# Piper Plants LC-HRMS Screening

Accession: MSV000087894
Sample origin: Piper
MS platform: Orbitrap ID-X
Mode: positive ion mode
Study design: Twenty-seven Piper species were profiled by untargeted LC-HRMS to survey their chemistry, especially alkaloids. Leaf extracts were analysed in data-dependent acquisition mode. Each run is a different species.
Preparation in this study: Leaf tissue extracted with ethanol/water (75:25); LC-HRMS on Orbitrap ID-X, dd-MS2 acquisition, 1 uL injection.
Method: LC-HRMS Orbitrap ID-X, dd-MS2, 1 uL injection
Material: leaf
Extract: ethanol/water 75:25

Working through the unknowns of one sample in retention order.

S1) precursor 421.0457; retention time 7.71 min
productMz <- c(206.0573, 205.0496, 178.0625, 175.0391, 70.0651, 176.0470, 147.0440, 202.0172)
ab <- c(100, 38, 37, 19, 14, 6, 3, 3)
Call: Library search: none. Tentative formulas, best first: C16H13N4O8S+ (score 0.12, explains 100%). Fragments with one fitting formula: 70.0651 C4H8N+.

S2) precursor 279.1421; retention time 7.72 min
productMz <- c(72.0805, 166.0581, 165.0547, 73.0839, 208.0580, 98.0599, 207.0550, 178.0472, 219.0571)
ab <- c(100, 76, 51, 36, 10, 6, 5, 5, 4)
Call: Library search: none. No confident formula. Fragments with one fitting formula: 98.0599 C5H8NO+, 72.0805 C4H10N+.

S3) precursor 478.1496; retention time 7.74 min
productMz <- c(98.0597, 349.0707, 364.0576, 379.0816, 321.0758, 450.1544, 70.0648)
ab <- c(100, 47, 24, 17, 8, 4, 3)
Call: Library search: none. Tentative formulas, best first: C26H24NO8+ (score 0.76, explains 96%). If C26H24NO8+: fragment formulas: 450.1544 C25H24NO7+, 379.0816 C21H15O7+, 349.0707 C20H13O6+, 321.0758 C19H13O5+, 98.0597 C5H8NO+.

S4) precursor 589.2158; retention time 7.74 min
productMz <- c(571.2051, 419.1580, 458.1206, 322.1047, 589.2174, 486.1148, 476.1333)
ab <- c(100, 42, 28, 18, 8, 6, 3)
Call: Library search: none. Tentative formulas, best first: C30H34N2NaO9+ (score 0.83, explains 94%). Top candidate: [M+Na]+ of C30H34N2O9. If C30H34N2NaO9+: main product ions: 571.2051 C30H32N2NaO8+, 486.1148 C25H21NNaO8+, 458.1206 C24H21NNaO7+, 419.1580 C22H24N2NaO5+, 322.1047 C17H17NNaO4+. Neutral losses: H2O to 571.2051.

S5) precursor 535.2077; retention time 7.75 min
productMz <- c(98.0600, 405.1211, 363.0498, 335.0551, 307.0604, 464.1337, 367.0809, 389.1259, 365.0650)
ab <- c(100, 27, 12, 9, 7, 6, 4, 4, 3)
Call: Best ion formula, uncertain: C29H31N2O8+.
Fragment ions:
  98.0600 = C5H8NO+
  307.0604 = C18H11O5+
  335.0551 = C19H11O6+
  363.0498 = C20H11O7+
  405.1211 = C23H19NO6+•
  464.1337 = C25H22NO8+ loss of C4H9N

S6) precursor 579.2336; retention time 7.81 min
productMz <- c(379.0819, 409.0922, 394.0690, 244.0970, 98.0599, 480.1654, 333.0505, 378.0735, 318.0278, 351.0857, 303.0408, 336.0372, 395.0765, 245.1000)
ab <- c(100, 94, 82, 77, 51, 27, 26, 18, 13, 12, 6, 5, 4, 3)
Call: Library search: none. Tentative formulas, best first: C31H35N2O9+ (score 0.16, explains 94%). Fragments with one fitting formula: 98.0599 C5H8NO+.

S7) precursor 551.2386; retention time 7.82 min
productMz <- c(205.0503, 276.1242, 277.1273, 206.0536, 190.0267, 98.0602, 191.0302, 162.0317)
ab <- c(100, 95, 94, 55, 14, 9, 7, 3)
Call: Ion C30H35N2O8+, likely [2M+H]+ of C15H17NO4; structure open. This ion alone may not settle the call.
Fragment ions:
  98.0602 = C5H8NO+
  190.0267 = C10H6O4+•
  205.0503 = C11H9O4+
  277.1273 = C12H21O7+

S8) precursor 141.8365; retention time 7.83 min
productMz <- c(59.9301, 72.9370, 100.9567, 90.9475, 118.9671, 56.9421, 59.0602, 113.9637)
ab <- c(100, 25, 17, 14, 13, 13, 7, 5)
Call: Reads as inorganic or metal-containing ion.

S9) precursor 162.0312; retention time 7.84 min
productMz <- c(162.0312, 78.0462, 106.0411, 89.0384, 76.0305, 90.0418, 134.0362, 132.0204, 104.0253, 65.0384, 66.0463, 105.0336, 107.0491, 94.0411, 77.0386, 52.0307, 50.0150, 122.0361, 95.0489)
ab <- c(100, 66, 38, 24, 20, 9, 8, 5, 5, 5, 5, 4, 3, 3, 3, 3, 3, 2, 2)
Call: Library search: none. No confident formula. Neutral losses: CO to 134.0362, C3H2O3 to 76.0305. Fragments with one fitting formula: 89.0384 C7H5+, 65.0384 C5H5+.

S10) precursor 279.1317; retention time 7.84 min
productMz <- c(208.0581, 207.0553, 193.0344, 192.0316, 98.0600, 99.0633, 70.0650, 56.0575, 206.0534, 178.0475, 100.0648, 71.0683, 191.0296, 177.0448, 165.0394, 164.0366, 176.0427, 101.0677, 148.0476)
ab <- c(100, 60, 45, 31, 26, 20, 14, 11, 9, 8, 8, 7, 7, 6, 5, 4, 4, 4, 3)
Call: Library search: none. No confident formula. Fragments with one fitting formula: 98.0600 C5H8NO+, 70.0650 C4H8N+.

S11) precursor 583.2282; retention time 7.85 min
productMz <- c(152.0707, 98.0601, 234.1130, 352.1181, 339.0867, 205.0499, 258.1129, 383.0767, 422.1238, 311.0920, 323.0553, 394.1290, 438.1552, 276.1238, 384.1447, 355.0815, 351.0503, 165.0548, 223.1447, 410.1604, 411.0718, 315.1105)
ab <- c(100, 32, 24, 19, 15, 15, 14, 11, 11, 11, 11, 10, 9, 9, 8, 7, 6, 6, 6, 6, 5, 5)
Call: Best ion formula, uncertain: C30H35N2O10+. A better scan would help confirm this.
Fragment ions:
  98.0601 = C5H8NO+
  152.0707 = C8H10NO2+
  165.0548 = C9H9O3+
  205.0499 = C11H9O4+
  223.1447 = C12H19N2O2+
  234.1130 = C13H16NO3+
  258.1129 = C15H16NO3+
  276.1238 = C15H18NO4+
  311.0920 = C18H15O5+
  323.0553 = C18H11O6+
  339.0867 = C19H15O6+
  351.0503 = C19H11O7+
  352.1181 = C20H18NO5+
  355.0815 = C19H15O7+
  383.0767 = C20H15O8+
  384.1447 = C21H22NO6+
  394.1290 = C22H20NO6+
  410.1604 = C23H24NO6+
  411.0718 = C21H15O9+
  422.1238 = C23H20NO7+
  438.1552 = C24H24NO7+

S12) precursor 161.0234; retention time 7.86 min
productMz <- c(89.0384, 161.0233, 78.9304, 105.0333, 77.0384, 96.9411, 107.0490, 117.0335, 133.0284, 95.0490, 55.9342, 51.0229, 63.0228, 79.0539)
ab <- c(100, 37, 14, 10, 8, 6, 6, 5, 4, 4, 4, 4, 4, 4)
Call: Best ion formula, uncertain: C9H5O3+.
Fragment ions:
  77.0384 = C6H5+ loss of C3O3
  89.0384 = C7H5+ loss of C2O3
  105.0333 = C7H5O+ loss of C2O2
  117.0335 = C8H5O+ loss of CO2
  133.0284 = C8H5O2+ loss of CO
  161.0233 = precursor

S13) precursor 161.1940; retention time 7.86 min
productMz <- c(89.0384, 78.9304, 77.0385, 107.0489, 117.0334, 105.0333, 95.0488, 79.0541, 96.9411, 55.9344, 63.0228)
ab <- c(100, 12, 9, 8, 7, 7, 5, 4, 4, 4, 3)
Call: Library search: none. No confident formula.

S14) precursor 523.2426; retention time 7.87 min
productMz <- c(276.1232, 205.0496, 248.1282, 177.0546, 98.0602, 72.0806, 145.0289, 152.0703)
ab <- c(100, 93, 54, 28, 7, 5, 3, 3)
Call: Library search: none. Tentative formulas, best first: C27H36N2NaO7+ (score 0.10, explains 89%). Fragments with one fitting formula: 98.0602 C5H8NO+.

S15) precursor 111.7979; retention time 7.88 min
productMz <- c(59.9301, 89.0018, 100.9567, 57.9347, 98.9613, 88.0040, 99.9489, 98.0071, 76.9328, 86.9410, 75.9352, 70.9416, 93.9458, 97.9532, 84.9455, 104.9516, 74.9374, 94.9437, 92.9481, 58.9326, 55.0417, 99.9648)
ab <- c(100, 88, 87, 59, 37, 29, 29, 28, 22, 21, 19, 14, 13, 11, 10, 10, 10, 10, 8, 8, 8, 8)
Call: Reads as inorganic or metal-containing ion.

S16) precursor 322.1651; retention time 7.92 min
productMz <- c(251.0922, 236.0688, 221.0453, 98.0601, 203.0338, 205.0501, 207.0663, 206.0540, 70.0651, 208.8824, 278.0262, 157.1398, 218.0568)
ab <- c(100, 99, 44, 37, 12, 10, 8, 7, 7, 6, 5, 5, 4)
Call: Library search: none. No confident formula. Fragments with one fitting formula: 98.0601 C5H8NO+, 70.0651 C4H8N+.

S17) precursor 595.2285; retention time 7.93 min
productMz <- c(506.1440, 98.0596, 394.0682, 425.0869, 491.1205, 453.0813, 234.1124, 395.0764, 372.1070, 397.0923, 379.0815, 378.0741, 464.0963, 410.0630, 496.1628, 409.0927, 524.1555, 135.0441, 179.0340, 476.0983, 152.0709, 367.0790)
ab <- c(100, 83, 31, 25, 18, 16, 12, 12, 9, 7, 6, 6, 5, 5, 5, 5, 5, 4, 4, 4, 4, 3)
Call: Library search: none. Tentative formulas, best first: C31H35N2O10+ (score 0.16, explains 97%). Fragments with one fitting formula: 98.0596 C5H8NO+.

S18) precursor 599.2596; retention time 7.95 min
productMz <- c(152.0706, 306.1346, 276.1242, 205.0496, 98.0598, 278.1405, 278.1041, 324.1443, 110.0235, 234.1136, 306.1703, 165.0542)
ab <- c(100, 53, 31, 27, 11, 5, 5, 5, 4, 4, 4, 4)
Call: Best ion formula, uncertain: C31H39N2O10+. This ion alone may not settle the call.
Fragment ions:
  98.0598 = C5H8NO+
  110.0235 = C5H4NO2+
  152.0706 = C8H10NO2+
  205.0496 = C11H9O4+
  306.1346 = C16H20NO5+
  306.1703 = C17H24NO4+
  324.1443 = C16H22NO6+

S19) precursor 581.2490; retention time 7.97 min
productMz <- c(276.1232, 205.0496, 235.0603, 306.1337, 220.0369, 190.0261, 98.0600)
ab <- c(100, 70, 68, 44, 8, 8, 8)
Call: Tentatively COc1cc2c(cc1C1C(C(=O)N3CCCC3)C(c3cc4c(c(OC)c3OC)OCO4)C1C(=O)N1CCCC1)OCO2 or a related isomer (C31H36N2O9, [M+H]+).
Possible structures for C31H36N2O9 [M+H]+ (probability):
  COc1cc2c(cc1C1C(C(=O)N3CCCC3)C(c3cc4c(c(OC)c3OC)OCO4)C1C(=O)N1CCCC1)OCO2 (0.30)
  not listed (0.70)
Fragment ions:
  98.0600 = C5H8NO+
  205.0496 = C11H9O4+
  235.0603 = C12H11O5+
  276.1232 = C15H18NO4+
  306.1337 = C16H20NO5+

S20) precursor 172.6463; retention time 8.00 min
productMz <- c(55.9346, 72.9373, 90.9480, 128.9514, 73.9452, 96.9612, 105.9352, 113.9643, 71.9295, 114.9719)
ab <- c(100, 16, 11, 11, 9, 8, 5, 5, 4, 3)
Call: Reads as inorganic or metal-containing ion.

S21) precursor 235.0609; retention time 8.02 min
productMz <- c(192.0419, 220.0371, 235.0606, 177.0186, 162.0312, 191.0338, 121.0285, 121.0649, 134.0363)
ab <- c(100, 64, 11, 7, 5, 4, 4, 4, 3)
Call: Ion C12H11O5+, likely [M+H]+ of C12H10O5; structure open.
Fragment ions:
  177.0186 = C9H5O4+ loss of C3H6O
  192.0419 = C10H8O4+•
  220.0371 = C11H8O5+•
  235.0606 = precursor

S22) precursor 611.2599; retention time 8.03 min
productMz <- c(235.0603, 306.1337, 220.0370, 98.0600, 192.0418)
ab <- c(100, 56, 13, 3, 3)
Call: Ion C32H39N2O10+, likely [2M+H]+ of C16H19NO5; structure open. This ion alone may not settle the call.
Fragment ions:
  220.0370 = C11H8O5+•
  235.0603 = C12H11O5+
  306.1337 = C16H20NO5+
